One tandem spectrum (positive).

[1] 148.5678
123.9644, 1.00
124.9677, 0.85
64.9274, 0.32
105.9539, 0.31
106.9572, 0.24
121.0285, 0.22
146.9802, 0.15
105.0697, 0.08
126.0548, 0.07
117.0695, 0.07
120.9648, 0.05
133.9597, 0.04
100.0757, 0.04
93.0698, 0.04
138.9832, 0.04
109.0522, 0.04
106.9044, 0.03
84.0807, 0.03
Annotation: Likely inorganic or metal-containing ion. Collision energy 20.

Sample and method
Study organism: Homo sapiens
Data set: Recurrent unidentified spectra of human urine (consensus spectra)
